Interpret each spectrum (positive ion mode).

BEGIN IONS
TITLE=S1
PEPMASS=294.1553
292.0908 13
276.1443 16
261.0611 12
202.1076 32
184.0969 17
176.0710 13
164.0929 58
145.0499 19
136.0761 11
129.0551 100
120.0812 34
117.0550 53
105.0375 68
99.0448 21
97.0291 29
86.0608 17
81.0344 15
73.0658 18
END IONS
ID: Ion formula probably C12H24NO7+. Retention time: 1.6 min.
Assigned peaks: 73.0658 C4H9O+; 81.0344 C5H5O+; 86.0608 C4H8NO+; 97.0291 C5H5O2+; 99.0448 C5H7O2+; 117.0550 C5H9O3+; 120.0812 C8H10N+; 129.0551 C6H9O3+; 136.0761 C8H10NO+; 145.0499 C6H9O4+; 164.0929 C6H14NO4+; 176.0710 C10H10NO2+; 184.0969 C9H14NO3+; 202.1076 C9H16NO4+ loss of C3H8O3; 276.1443 C12H22NO6+ loss of H2O

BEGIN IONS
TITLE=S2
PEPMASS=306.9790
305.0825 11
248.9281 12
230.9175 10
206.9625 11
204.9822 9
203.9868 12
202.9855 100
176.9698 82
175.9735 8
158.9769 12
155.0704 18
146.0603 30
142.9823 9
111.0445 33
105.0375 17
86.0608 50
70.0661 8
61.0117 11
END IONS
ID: Low-mass fragments fit 86.0608 C4H8NO+, 70.0661 C4H8N+. No confident formula. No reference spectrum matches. Retention time: 1.6 min.

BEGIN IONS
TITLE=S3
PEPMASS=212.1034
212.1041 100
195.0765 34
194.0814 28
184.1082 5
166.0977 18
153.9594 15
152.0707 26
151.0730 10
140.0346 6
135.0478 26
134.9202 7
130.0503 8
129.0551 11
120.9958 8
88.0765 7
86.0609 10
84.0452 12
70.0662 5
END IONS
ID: C9H14N3O3+; most likely C9H13N3O3 as [M+H]+. No structure assigned. This scan alone may not settle the call. Retention time: 1.6 min.
Assigned peaks: 70.0662 C4H8N+; 84.0452 C4H6NO+; 86.0609 C4H8NO+; 88.0765 C4H10NO+; 129.0551 C6H9O3+ loss of C3H5N3; 130.0503 C5H8NO3+ loss of C4H6N2; 140.0346 C6H6NO3+ loss of C3H8N2; 152.0707 C8H10NO2+ loss of CH4N2O; 166.0977 C8H12N3O+ loss of CH2O2; 184.1082 C8H14N3O2+ loss of CO; 195.0765 C9H11N2O3+ loss of NH3; 212.1041 C9H14N3O3+ (precursor)

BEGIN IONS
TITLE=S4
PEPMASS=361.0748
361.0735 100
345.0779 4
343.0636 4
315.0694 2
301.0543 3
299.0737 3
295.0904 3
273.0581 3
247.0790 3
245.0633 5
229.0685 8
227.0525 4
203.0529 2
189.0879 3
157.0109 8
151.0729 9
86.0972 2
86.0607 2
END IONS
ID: Precursor loses CH2O2 to 315.0694, C2H4O2 to 301.0543. Low-mass fragments fit 86.0972 C5H12N+, 86.0607 C4H8NO+. Possible markers: 86.0972 (leucine or isoleucine immonium). Formula candidates: C16H19ClN2NaO2S+ (86% of fragment height). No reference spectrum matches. Retention time: 1.6 min.

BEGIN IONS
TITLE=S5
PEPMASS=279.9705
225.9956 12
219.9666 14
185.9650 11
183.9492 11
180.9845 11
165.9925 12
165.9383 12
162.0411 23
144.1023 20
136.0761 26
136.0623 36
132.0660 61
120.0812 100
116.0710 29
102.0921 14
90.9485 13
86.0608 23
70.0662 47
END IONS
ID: Low-mass fragments fit 70.0662 C4H8N+. Possible markers: 70.0662 (proline immonium). No confident formula. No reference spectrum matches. Retention time: 1.6 min.

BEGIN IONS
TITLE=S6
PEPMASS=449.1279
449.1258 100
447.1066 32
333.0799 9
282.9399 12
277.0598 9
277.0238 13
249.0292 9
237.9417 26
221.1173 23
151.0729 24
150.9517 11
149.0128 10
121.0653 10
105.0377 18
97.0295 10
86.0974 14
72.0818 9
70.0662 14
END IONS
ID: Low-mass fragments fit 97.0295 C5H5O2+, 86.0974 C5H12N+, 72.0818 C4H10N+, 70.0662 C4H8N+. Possible markers: 86.0974 (leucine or isoleucine immonium), 70.0662 (proline immonium). No confident formula. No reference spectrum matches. Retention time: 1.7 min.

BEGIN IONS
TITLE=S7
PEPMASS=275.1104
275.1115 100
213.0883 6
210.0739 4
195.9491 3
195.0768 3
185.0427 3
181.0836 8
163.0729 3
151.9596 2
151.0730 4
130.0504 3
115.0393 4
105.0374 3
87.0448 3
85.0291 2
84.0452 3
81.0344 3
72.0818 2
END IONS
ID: Low-mass fragments fit 130.0504 C5H8NO3+, 87.0448 C4H7O2+, 85.0291 C4H5O2+, 84.0452 C4H6NO+, 81.0344 C5H5O+, 72.0818 C4H10N+. Possible markers: 84.0452 (glutamate or glutamine fragment). No confident formula. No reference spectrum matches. Retention time: 1.6 min.

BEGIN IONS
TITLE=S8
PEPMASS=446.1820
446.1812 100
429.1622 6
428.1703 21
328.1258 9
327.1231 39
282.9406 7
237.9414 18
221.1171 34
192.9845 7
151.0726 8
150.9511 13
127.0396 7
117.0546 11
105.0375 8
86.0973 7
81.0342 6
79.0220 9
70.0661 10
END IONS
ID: Formula candidates: C18H33NNaO8S+ (82% of fragment height). If right, neutral C18H33NO8S, [M+Na]+. Under C18H33NNaO8S+: fragments: 428.1703 C18H31NNaO7S+, 221.1171 C13H17O3+, 151.0726 C7H12NaO2+, 127.0396 C6H7O3+, 117.0546 C5H9O3+, 105.0375 C4H9OS+, 86.0973 C5H12N+, 81.0342 C5H5O+, 79.0220 C2H7OS+, 70.0661 C4H8N+. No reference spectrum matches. Retention time: 1.7 min.

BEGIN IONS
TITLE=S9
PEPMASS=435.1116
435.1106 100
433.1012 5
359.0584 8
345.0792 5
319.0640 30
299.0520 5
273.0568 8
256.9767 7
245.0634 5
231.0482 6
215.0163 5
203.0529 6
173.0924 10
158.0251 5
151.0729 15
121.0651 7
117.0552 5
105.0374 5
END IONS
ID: Low-mass fragments fit 173.0924 C7H13N2O3+, 117.0552 C5H9O3+. No confident formula. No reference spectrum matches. Retention time: 1.6 min.

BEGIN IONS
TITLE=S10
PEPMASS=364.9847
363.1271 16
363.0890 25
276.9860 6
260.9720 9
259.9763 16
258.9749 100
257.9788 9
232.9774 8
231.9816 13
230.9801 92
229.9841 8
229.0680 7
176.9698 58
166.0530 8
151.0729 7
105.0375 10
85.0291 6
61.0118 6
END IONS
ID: Reads as inorganic or metal-containing ion. Retention time: 1.6 min.

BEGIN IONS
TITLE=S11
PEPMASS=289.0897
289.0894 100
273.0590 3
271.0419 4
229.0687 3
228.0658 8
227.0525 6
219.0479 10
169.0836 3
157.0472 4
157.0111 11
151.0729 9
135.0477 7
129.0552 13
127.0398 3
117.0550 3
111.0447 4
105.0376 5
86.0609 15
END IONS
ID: Precursor loses C5H8O4 to 157.0472. Low-mass fragments fit 129.0552 C6H9O3+, 127.0398 C6H7O3+, 117.0550 C5H9O3+, 111.0447 C6H7O2+, 86.0609 C4H8NO+. No confident formula. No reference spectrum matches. Retention time: 1.5 min.

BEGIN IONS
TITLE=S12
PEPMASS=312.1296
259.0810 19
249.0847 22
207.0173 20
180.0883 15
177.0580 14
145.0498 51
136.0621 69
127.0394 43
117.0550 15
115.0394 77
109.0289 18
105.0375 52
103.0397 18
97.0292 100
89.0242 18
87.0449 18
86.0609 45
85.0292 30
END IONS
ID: Ion formula probably C11H22NO9+. This ion alone may not settle the call. Retention time: 1.6 min.
Assigned peaks: 85.0292 C4H5O2+; 86.0609 C4H8NO+; 87.0449 C4H7O2+; 89.0242 C3H5O3+; 97.0292 C5H5O2+; 103.0397 C4H7O3+; 109.0289 C6H5O2+; 115.0394 C5H7O3+; 117.0550 C5H9O3+; 127.0394 C6H7O3+; 145.0498 C6H9O4+; 259.0810 C11H15O7+ loss of 2 H2O + NH3

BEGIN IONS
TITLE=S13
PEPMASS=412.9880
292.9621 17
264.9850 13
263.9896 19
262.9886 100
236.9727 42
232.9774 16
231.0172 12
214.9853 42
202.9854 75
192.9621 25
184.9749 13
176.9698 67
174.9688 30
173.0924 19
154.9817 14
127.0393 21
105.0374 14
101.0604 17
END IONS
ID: Low-mass fragments fit 173.0924 C7H13N2O3+, 101.0604 C5H9O2+. No confident formula. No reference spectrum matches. Retention time: 1.6 min.

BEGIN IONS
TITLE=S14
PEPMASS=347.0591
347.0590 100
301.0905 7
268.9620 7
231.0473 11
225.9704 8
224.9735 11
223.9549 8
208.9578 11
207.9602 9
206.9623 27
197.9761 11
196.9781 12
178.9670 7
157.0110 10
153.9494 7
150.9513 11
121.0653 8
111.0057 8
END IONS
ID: The ion is C11H16NaO11+. This scan alone may not settle the call. Retention time: 1.6 min.

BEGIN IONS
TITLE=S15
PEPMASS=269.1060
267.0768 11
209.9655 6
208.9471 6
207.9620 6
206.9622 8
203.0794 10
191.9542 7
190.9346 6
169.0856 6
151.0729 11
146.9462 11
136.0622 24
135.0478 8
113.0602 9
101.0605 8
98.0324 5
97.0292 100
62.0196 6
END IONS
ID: Low-mass fragments fit 113.0602 C6H9O2+, 101.0605 C5H9O2+, 97.0292 C5H5O2+. Formula candidates: C10H21O6S+ (44% of fragment height). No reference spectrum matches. Retention time: 1.6 min.

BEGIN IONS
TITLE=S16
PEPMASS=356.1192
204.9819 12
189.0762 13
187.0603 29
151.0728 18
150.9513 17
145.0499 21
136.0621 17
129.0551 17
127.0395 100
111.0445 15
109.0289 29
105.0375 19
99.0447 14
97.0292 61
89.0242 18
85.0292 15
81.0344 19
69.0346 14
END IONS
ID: C12H22NO11+; most likely C12H18O11 as [M+NH4]+. No structure assigned. Retention time: 1.6 min.
Assigned peaks: 69.0346 C4H5O+; 81.0344 C5H5O+; 85.0292 C4H5O2+; 89.0242 C3H5O3+; 97.0292 C5H5O2+; 99.0447 C5H7O2+; 109.0289 C6H5O2+; 111.0445 C6H7O2+; 127.0395 C6H7O3+; 129.0551 C6H9O3+; 145.0499 C6H9O4+; 187.0603 C8H11O5+; 189.0762 C8H13O5+

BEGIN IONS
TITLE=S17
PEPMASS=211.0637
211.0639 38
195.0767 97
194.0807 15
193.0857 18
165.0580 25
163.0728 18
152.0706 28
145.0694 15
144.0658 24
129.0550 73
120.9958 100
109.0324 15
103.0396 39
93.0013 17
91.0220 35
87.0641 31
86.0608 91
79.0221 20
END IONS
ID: Ion formula probably C7H15O5S+. Retention time: 1.5 min.

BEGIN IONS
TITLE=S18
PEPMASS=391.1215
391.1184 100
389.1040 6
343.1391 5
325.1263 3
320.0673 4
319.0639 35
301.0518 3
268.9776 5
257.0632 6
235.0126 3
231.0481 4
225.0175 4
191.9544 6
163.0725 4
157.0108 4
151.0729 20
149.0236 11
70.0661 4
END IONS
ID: Low-mass fragments fit 70.0661 C4H8N+. No confident formula. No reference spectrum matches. Retention time: 1.5 min.

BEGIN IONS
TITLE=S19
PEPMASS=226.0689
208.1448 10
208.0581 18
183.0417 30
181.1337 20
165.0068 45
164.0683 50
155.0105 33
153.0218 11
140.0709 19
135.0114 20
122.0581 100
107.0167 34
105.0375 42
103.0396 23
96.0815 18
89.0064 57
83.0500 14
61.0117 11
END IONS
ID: The ion is C8H13NNaO5+. This ion alone may not settle the call. Retention time: 1.6 min.

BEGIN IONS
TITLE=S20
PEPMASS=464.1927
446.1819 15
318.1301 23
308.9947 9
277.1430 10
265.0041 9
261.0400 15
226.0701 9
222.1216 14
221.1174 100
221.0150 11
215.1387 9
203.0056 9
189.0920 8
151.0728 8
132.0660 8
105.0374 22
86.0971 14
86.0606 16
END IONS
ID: Low-mass fragments fit 132.0660 C5H10NO3+, 86.0971 C5H12N+, 86.0606 C4H8NO+. No confident formula. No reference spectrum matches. Retention time: 1.7 min.

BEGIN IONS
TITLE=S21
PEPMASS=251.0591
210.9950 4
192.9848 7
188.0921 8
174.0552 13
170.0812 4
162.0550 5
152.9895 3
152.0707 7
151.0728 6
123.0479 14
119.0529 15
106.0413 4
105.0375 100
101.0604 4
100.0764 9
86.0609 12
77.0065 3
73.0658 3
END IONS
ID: Formula candidates: C10H11N4O2S+ (77% of fragment height). If right, neutral C10H10N4O2S, [M+H]+. Under C10H11N4O2S+: fragments: 162.0550 C9H8NO2+, 152.0707 C8H10NO2+, 86.0609 C4H8NO+. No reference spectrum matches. Retention time: 1.6 min.

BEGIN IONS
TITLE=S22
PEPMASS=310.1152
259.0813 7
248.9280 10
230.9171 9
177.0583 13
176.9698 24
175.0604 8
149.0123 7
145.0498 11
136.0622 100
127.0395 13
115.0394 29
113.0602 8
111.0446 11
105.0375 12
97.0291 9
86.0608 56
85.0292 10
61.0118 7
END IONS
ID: C12H16N5O5+; most likely C12H15N5O5 as [M+H]+. No structure assigned. Likely class: Purine nucleosides. Retention time: 1.6 min.
Chance of each structure for C12H15N5O5 [M+H]+: CC(=O)OC1C(O)C(CO)OC1n1cnc2c(N)ncnc21, p=18%; CC(=O)OCC1OC(n2cnc3c(N)ncnc32)C(O)C1O, p=17%; Nc1ncnc2c1ncn2C1OC(CO)C(CC(=O)O)C1O, p=4%; CC(=O)OC1C(CO)OC(n2cnc3c(N)ncnc32)C1O, p=4%; none of these, p=57%
Assigned peaks: 85.0292 C4H5O2+; 86.0608 C4H8NO+; 97.0291 C5H5O2+; 111.0446 C6H7O2+; 113.0602 C6H9O2+; 115.0394 C5H7O3+; 127.0395 C6H7O3+; 136.0622 C5H6N5+; 145.0498 C6H9O4+; 175.0604 C7H11O5+

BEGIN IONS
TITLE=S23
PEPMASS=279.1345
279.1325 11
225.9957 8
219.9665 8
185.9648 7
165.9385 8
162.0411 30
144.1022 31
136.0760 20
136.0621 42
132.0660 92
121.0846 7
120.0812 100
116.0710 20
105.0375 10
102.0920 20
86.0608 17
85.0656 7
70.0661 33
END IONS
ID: [M+H]+ of C14H18N2O4; a weak lead is NC(Cc1ccccc1)C(=O)N1CC(O)CC1C(=O)O or something close to it. Likely class: Carboxylic acids and derivatives. Retention time: 1.6 min.
Chance of each structure for C14H18N2O4 [M+H]+: NC(Cc1ccccc1)C(=O)N1CC(O)CC1C(=O)O, p=54%; NC(Cc1ccccc1)C(=O)OC1CCNC1C(=O)O, p=5%; none of these, p=41%
Assigned peaks: 70.0661 C4H8N+; 85.0656 C5H9O+; 86.0608 C4H8NO+; 102.0920 C5H12NO+; 116.0710 C5H10NO2+; 120.0812 C8H10N+; 132.0660 C5H10NO3+; 136.0760 C8H10NO+; 144.1022 C7H14NO2+; 279.1325 C14H19N2O4+ (precursor)

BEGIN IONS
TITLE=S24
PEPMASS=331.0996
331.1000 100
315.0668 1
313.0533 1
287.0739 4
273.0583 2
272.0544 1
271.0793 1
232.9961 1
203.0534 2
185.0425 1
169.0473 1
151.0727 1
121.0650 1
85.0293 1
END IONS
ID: Ion formula probably C12H20NaO9+. Retention time: 1.5 min.
Chance of each structure for C12H20O9 [M+Na]+: OCC1OC(OC2C(O)C=COC2CO)C(O)C(O)C1O, p=17%; none of these, p=83%
Assigned peaks: 85.0293 C4H5O2+; 151.0727 C7H12NaO2+; 169.0473 C6H10NaO4+; 185.0425 C6H10NaO5+; 203.0534 C6H12NaO6+; 271.0793 C10H16NaO7+ loss of C2H4O2; 273.0583 C9H14NaO8+ loss of C3H6O; 287.0739 C10H16NaO8+ loss of C2H4O; 331.1000 C12H20NaO9+ (precursor)

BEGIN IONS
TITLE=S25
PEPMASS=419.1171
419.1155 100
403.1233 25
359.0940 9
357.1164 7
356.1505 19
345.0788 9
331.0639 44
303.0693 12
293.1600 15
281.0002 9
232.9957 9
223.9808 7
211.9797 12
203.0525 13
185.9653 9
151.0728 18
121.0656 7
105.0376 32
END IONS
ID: No confident formula. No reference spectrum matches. Retention time: 1.6 min.

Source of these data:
Sample origin: Fusarium fujikuroi
Mass spectrometer: Q Exactive
Run details: material: culture extract; medium: low-nitrogen ICI medium (6 mM NH4NO3); treatment: conditioned medium of R. solanacearum GMI1000 (ralsolamycin producer)
Study: Fusarium
